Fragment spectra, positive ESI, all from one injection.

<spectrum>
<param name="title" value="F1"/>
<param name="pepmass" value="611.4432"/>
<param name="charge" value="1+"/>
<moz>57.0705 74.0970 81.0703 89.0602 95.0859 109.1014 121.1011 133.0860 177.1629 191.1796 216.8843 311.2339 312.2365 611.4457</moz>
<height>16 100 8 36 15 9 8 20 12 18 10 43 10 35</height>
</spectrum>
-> Best ion formula, uncertain: C40H60NaO3+. Another ion of the same compound would help confirm this. tR 11.9 min.

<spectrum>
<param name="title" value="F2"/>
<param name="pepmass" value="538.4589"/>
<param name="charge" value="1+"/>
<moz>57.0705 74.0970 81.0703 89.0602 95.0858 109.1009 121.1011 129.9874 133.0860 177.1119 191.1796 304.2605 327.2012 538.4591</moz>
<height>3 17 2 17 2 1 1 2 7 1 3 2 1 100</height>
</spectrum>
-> Best ion formula, uncertain: C34H61NNaO2+. Another ion of the same compound would help confirm this. Confidence 0.70. tR 11.9 min.
Peak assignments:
m/z 538.4591 precursor
m/z 191.1796 C14H23+
m/z 109.1009 C8H13+
m/z 95.0858 C7H11+
m/z 81.0703 C6H9+
m/z 74.0970 C4H12N+
m/z 57.0705 C4H9+

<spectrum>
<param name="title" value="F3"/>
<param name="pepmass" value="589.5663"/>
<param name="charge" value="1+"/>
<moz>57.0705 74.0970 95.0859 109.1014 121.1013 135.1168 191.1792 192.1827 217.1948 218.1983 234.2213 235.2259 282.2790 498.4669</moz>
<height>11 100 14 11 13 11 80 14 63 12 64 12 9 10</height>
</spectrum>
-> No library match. Formula candidates: C38H73N2O2+, score 0.71. If right, neutral C38H72N2O2, [M+H]+. If C38H73N2O2+: assigned ions: 282.2790 C18H36NO+, 234.2213 C16H28N+, 217.1948 C16H25+, 191.1792 C14H23+, 109.1014 C8H13+, 95.0859 C7H11+, 74.0970 C4H12N+, 57.0705 C4H9+. tR 11.9 min.

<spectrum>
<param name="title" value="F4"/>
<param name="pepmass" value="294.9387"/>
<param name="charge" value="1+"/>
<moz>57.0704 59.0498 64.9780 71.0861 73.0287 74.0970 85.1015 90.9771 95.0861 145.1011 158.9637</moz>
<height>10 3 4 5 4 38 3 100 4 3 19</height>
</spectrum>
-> Reads as inorganic or metal-containing ion. Confidence 0.80. tR 11.9 min.

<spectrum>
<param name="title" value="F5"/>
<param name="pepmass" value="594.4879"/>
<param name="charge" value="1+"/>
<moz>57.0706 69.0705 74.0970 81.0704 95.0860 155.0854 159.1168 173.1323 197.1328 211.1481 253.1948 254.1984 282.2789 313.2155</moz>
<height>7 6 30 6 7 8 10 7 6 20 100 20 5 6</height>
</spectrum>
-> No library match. No confident formula. By mass alone: 155.0854 C12H11+, 95.0860 C7H11+, 81.0704 C6H9+, 74.0970 C4H12N+. tR 11.8 min.

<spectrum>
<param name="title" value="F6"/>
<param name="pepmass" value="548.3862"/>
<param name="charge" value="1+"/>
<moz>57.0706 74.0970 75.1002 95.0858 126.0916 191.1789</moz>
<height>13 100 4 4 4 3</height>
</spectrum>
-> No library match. Formula candidates: C32H55NO4P+, score 0.28. By mass alone: 74.0970 C4H12N+. tR 12.0 min.

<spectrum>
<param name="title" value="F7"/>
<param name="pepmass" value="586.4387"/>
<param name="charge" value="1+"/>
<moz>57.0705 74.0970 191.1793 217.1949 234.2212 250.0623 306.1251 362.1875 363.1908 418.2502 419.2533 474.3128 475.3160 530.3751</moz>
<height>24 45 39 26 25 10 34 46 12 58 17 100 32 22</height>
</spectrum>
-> C36H61NO3P+; most likely C36H60NO3P as [M+H]+. No structure assigned. Likely class: Benzene and substituted derivatives. Confidence 0.78. tR 12.1 min.
Peak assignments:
m/z 530.3751 C32H53NO3P+ (loss of C4H8)
m/z 474.3128 C28H45NO3P+ (loss of C8H16)
m/z 418.2502 C24H37NO3P+ (loss of C12H24)
m/z 362.1875 C20H29NO3P+
m/z 306.1251 C16H21NO3P+
m/z 250.0623 C12H13NO3P+
m/z 234.2212 C16H28N+
m/z 217.1949 C16H25+
m/z 191.1793 C14H23+
m/z 74.0970 C4H12N+
m/z 57.0705 C4H9+
Possible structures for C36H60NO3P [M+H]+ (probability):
CCCCN(CCCC)P(=O)(Oc1ccc(C(C)(C)C)cc1C(C)(C)C)Oc1ccc(C(C)(C)C)cc1C(C)(C)C (in silico) 11%
CC(C)(C)c1cc(C(C)(C)C)c(OP(N)(=O)Oc2c(C(C)(C)C)cc(C(C)(C)C)cc2C(C)(C)C)c(C(C)(C)C)c1 (in silico) 3%
none of these 86%

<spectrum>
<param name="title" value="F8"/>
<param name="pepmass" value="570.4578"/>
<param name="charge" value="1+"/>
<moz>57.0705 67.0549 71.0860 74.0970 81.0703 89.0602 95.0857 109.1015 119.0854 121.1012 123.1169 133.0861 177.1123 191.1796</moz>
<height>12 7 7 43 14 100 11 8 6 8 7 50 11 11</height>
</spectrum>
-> Best ion formula, uncertain: C29H64NO9+. Likely class: Organooxygen compounds. This scan alone may not settle the call. Confidence 0.81. tR 12.2 min.
Peak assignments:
m/z 191.1796 C14H23+
m/z 177.1123 C8H17O4+
m/z 119.0854 C9H11+
m/z 109.1015 C8H13+
m/z 95.0857 C7H11+
m/z 89.0602 C4H9O2+
m/z 81.0703 C6H9+
m/z 71.0860 C5H11+
m/z 67.0549 C5H7+
m/z 57.0705 C4H9+

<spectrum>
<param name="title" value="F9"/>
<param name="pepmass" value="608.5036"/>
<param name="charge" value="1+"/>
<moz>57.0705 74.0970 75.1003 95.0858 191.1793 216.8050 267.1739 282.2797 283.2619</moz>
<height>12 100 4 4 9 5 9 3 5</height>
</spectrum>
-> The ion is C40H66NO3+. This scan alone may not settle the call. Confidence 0.91. tR 12.1 min.
Peak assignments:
m/z 267.1739 C19H23O+
m/z 191.1793 C14H23+
m/z 57.0705 C4H9+

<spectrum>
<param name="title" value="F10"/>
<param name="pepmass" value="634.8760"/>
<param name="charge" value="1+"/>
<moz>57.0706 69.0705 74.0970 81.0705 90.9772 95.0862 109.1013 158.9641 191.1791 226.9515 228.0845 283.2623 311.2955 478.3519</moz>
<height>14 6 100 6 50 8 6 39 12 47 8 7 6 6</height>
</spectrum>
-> Reads as inorganic or metal-containing ion. This scan alone may not settle the call. Confidence 0.78. tR 12.0 min.

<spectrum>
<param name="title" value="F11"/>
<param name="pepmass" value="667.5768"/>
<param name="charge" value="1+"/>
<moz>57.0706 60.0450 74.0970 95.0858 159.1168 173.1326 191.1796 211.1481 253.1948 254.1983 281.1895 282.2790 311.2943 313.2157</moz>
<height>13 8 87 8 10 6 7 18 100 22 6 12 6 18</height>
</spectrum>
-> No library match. No confident formula. By mass alone: 95.0858 C7H11+, 74.0970 C4H12N+. tR 11.9 min.

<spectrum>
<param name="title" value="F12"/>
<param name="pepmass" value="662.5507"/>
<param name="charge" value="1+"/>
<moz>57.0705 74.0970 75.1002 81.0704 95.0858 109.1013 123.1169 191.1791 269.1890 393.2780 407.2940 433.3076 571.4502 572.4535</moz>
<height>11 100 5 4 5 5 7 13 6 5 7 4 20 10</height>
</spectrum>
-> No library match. No confident formula. By mass alone: 95.0858 C7H11+, 74.0970 C4H12N+. tR 11.8 min.

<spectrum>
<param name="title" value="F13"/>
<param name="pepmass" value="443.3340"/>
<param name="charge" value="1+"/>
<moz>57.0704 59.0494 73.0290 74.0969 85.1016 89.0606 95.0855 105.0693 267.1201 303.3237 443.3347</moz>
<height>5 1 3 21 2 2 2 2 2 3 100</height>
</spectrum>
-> The ion is C23H48NaO6+. Another ion of the same compound would help confirm this. tR 12.1 min.

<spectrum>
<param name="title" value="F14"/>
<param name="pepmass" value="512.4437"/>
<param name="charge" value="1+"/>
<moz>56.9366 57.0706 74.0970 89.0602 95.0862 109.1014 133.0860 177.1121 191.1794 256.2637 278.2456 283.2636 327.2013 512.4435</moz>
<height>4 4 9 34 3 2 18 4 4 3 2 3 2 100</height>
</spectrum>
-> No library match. No confident formula. By mass alone: 109.1014 C8H13+, 89.0602 C4H9O2+, 74.0970 C4H12N+. Often a marker: 89.0602 (polyethylene glycol unit); isomers are possible. tR 11.9 min.

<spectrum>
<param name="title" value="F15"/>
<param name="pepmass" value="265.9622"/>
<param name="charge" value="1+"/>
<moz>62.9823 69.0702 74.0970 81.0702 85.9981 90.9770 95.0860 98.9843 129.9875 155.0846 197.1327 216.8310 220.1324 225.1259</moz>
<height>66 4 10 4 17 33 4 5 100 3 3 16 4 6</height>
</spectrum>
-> Reads as inorganic or metal-containing ion. Confidence 0.80. tR 11.8 min.

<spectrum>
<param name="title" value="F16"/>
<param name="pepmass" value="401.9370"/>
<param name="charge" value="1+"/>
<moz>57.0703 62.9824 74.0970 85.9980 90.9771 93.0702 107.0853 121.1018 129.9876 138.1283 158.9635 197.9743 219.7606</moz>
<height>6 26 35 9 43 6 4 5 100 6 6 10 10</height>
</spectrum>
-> Reads as inorganic or metal-containing ion. Confidence 0.80. tR 12.2 min.

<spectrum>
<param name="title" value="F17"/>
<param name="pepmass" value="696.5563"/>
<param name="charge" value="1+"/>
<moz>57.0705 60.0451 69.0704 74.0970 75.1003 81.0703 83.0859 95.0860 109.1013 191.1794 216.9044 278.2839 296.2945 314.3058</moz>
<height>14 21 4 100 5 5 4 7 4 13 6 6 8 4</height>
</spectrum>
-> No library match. Formula candidates: C44H74NO5+, score 0.66. If C44H74NO5+: fragment formulas: 314.3058 C19H40NO2+, 296.2945 C19H38NO+, 278.2839 C19H36N+, 191.1794 C14H23+, 109.1013 C8H13+, 95.0860 C7H11+, 83.0859 C6H11+, 81.0703 C6H9+, 69.0704 C5H9+, 57.0705 C4H9+. tR 12.1 min.

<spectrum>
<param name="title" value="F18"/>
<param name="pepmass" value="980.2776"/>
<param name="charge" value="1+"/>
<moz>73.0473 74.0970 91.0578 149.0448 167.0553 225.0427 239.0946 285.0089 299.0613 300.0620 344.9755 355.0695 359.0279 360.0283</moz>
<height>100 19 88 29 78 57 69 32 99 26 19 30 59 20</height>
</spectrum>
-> Reads as siloxane background ion. Confidence 0.95. tR 12.0 min.

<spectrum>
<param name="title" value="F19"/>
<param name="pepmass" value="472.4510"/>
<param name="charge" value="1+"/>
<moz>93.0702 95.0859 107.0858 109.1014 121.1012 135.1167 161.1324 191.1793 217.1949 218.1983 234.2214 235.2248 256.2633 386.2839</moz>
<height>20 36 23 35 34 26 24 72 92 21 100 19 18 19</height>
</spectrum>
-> Best ion formula, uncertain: C32H58NO+. Confidence 0.83. tR 11.9 min.
Peak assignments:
m/z 256.2633 C16H34NO+
m/z 234.2214 C16H28N+
m/z 217.1949 C16H25+
m/z 191.1793 C14H23+
m/z 161.1324 C12H17+
m/z 109.1014 C8H13+
m/z 107.0858 C8H11+
m/z 95.0859 C7H11+
m/z 93.0702 C7H9+
Possible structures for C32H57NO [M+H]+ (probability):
CNC1CCC2(C)C(CCC3(C)C2CCC2C4C(C(C)C)CCC4(COC)CCC23C)C1(C)C 10%
CCN(CC)CC1=C2CC(O)CCC2(C)C2CCC3(C)C(C(C)CCCC(C)C)CCC3C2C1 6%
none of these 84%

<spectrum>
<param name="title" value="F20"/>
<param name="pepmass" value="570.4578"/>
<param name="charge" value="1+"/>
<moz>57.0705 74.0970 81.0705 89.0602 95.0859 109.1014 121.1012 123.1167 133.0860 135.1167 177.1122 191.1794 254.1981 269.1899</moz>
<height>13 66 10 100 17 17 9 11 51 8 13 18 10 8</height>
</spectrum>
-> Best ion formula, uncertain: C29H64NO9+. Likely class: Organooxygen compounds. This scan alone may not settle the call. Confidence 0.81. tR 11.8 min.
Peak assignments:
m/z 269.1899 C19H25O+
m/z 191.1794 C14H23+
m/z 177.1122 C8H17O4+
m/z 109.1014 C8H13+
m/z 95.0859 C7H11+
m/z 89.0602 C4H9O2+
m/z 81.0705 C6H9+
m/z 57.0705 C4H9+

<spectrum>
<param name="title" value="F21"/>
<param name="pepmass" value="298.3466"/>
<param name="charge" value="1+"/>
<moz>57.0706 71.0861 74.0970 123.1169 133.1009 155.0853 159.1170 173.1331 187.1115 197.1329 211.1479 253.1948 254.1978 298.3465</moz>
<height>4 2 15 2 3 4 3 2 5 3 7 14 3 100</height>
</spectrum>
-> The ion is C20H44N+. tR 11.8 min.

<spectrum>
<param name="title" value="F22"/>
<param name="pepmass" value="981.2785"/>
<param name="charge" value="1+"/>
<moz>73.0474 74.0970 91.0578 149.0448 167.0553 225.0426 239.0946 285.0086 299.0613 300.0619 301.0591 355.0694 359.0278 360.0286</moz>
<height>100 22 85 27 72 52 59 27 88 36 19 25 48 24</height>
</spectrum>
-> Reads as siloxane background ion. Confidence 0.95. tR 12.2 min.

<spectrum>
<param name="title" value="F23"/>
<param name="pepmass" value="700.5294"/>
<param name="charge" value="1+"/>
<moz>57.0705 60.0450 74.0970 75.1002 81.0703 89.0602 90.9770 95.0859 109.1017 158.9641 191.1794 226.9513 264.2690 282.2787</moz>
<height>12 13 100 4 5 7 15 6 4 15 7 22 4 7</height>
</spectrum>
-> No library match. Formula candidates: C46H70NO4+, score 0.29. By mass alone: 95.0859 C7H11+, 89.0602 C4H9O2+, 81.0703 C6H9+, 74.0970 C4H12N+. tR 11.9 min.

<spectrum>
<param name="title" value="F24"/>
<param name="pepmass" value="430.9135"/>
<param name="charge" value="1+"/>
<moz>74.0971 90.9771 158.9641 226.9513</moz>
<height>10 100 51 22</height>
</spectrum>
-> Likely salt cluster ion: C6H6O12Na7+. Confidence 0.84. tR 11.8 min.

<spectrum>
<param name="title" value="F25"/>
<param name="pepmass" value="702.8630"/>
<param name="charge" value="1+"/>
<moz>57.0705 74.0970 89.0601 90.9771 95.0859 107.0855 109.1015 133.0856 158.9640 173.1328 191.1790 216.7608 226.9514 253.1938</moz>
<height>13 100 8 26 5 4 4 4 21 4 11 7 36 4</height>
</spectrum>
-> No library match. No confident formula. By mass alone: 89.0601 C4H9O2+, 74.0970 C4H12N+. tR 12.0 min.

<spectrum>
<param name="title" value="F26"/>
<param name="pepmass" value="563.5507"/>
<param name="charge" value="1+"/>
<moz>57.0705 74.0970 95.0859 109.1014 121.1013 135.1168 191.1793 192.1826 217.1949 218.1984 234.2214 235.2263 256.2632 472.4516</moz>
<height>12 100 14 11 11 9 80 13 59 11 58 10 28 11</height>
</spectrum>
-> Best ion formula, uncertain: C36H71N2O2+. This spectrum alone may not be enough to confirm it. Confidence 0.62. tR 11.9 min.
Peak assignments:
m/z 256.2632 C16H34NO+
m/z 234.2214 C16H28N+
m/z 217.1949 C16H25+
m/z 191.1793 C14H23+
m/z 109.1014 C8H13+
m/z 95.0859 C7H11+
m/z 74.0970 C4H12N+
m/z 57.0705 C4H9+

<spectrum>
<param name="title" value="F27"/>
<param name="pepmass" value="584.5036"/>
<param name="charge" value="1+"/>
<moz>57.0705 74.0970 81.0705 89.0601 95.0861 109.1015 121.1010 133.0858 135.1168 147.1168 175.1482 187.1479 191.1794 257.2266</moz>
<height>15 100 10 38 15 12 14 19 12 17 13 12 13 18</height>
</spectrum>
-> Best ion formula, uncertain: C38H66NO3+. Another ion of the same compound would help confirm this. Confidence 0.75. tR 11.9 min.
Peak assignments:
m/z 257.2266 C19H29+
m/z 191.1794 C14H23+
m/z 187.1479 C14H19+
m/z 175.1482 C13H19+
m/z 109.1015 C8H13+
m/z 95.0861 C7H11+
m/z 81.0705 C6H9+
m/z 74.0970 C4H12N+
m/z 57.0705 C4H9+

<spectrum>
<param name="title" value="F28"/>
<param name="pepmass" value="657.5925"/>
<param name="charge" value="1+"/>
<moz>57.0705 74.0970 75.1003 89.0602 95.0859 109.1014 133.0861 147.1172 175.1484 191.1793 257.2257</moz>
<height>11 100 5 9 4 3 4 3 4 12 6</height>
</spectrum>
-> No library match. Formula candidates: C42H77N2O3+, score 0.49. By mass alone: 89.0602 C4H9O2+, 74.0970 C4H12N+. tR 11.9 min.

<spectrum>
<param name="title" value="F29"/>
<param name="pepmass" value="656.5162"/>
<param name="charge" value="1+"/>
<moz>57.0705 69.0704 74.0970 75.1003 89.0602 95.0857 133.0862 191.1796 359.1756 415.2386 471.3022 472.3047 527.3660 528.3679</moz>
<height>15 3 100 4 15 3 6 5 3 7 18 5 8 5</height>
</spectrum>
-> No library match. No confident formula. By mass alone: 89.0602 C4H9O2+, 74.0970 C4H12N+. tR 12.2 min.

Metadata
Source given for the study: environmental samples
MS platform: Q Exactive HF
Preparation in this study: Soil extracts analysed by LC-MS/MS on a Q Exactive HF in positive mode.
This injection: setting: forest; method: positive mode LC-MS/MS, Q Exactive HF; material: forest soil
Study: Tuebingen Forest Soil Meta-Metabolome
Tags: Soil, Meta-Metabolome
